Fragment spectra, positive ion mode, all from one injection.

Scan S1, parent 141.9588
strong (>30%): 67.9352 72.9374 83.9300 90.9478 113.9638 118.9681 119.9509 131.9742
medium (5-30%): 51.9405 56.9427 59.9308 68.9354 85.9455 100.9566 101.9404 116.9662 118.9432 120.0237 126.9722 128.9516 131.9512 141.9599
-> Reads as inorganic or metal-containing ion. tR 0.0 min.

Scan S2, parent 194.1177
strong (>30%): 135.0441 [C8H7O2+] 194.1176 [C11H16NO2+ (precursor)]
medium (5-30%): 58.0657 [C3H8N+]
weak (<5%): 107.0493 [C7H7O+] 136.0474
-> Tentatively (4-carboxyphenyl)methyl-trimethylazanium, C[N+](C)(C)Cc1ccc(C(=O)O)cc1 (C11H16NO2, [M]+). tR 0.0 min.
Structure candidates for C11H16NO2 [M]+, most likely first: (4-carboxyphenyl)methyl-trimethylazanium, C[N+](C)(C)Cc1ccc(C(=O)O)cc1 58%; (3-carboxyphenyl)methyl-trimethylazanium, C[N+](C)(C)Cc1cccc(C(=O)O)c1 6%; something else 36%

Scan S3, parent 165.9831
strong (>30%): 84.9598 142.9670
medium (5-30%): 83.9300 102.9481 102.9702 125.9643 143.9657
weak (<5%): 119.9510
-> Reads as inorganic or metal-containing ion. tR 0.1 min.

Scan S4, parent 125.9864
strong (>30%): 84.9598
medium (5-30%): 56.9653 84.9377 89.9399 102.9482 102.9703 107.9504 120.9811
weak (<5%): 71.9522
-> Reads as inorganic or metal-containing ion. tR 0.1 min.

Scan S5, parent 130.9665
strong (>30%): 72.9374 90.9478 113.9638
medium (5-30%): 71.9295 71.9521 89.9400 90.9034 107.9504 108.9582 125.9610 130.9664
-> Reads as inorganic or metal-containing ion. tR 0.1 min.

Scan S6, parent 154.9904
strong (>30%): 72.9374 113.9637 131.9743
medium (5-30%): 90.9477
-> Reads as inorganic or metal-containing ion. tR 0.1 min.

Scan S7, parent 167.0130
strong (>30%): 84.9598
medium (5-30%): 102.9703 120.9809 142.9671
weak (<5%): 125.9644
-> Reads as inorganic or metal-containing ion. tR 0.1 min.

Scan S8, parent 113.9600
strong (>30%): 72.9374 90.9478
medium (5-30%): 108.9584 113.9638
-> Reads as inorganic or metal-containing ion. tR 0.2 min.

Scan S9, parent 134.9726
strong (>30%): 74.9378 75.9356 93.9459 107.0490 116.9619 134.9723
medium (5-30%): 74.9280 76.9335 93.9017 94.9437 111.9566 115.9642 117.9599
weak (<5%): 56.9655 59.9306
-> Reads as inorganic or metal-containing ion. tR 0.2 min.

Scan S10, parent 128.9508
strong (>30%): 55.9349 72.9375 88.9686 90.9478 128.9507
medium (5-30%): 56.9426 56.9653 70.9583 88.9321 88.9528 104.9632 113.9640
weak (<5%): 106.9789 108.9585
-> Reads as inorganic or metal-containing ion. tR 0.3 min.

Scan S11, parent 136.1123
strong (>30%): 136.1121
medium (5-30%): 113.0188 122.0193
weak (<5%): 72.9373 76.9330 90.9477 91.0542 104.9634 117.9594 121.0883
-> The ion is C9H14N+. tR 0.3 min.

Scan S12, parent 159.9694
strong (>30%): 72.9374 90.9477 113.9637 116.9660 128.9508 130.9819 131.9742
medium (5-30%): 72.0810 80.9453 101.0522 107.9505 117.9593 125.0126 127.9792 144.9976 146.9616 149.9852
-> Reads as inorganic or metal-containing ion. tR 0.3 min.

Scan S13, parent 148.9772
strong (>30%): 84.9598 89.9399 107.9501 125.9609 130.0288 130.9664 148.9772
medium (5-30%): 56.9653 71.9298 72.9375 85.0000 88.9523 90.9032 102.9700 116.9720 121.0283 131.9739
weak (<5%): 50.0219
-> Reads as inorganic or metal-containing ion. tR 0.3 min.

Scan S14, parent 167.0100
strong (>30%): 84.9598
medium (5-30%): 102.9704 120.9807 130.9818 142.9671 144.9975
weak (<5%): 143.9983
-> Reads as inorganic or metal-containing ion. tR 0.3 min.

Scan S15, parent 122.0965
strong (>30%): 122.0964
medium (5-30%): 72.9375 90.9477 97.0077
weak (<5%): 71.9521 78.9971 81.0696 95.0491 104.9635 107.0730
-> The ion is C8H12N+. tR 0.3 min.

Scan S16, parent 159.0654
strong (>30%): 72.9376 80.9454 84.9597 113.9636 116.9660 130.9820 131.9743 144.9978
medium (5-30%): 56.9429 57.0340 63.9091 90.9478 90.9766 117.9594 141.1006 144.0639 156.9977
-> Reads as inorganic or metal-containing ion. A better scan would help confirm this. tR 0.3 min.

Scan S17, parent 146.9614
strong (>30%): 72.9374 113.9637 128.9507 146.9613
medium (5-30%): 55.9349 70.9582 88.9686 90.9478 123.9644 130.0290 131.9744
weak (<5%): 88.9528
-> Reads as inorganic or metal-containing ion. tR 0.3 min.

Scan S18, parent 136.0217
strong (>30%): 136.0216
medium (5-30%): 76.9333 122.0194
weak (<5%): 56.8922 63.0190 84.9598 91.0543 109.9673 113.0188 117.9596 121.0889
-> Reads as inorganic or metal-containing ion. tR 0.4 min.

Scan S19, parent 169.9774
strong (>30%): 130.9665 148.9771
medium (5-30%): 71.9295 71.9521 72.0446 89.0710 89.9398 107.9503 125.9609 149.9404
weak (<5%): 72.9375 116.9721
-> Reads as inorganic or metal-containing ion. tR 0.5 min.

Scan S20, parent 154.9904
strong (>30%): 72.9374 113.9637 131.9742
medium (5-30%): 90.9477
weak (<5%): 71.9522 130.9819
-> Reads as inorganic or metal-containing ion. tR 0.5 min.

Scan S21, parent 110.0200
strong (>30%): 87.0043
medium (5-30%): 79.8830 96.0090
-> Reads as magnesium adduct ion (MgC2H4N3O+). A better scan would help confirm this. tR 0.5 min.

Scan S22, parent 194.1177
strong (>30%): 135.0440 [C8H7O2+] 194.1176 [C11H16NO2+ (precursor)]
medium (5-30%): 58.0656 [C3H8N+]
weak (<5%): 71.9521 107.0491 [C7H7O+] 136.0475
-> Tentatively (4-carboxyphenyl)methyl-trimethylazanium, C[N+](C)(C)Cc1ccc(C(=O)O)cc1 (C11H16NO2, [M]+). tR 0.6 min.
Structure candidates for C11H16NO2 [M]+, most likely first: (4-carboxyphenyl)methyl-trimethylazanium, C[N+](C)(C)Cc1ccc(C(=O)O)cc1 57%; (3-carboxyphenyl)methyl-trimethylazanium, C[N+](C)(C)Cc1cccc(C(=O)O)c1 6%; something else 37%

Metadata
Acquired on: Q Exactive
Run type: blank
Method: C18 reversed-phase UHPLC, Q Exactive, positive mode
Dataset: SEED - Rat Cecum
Repository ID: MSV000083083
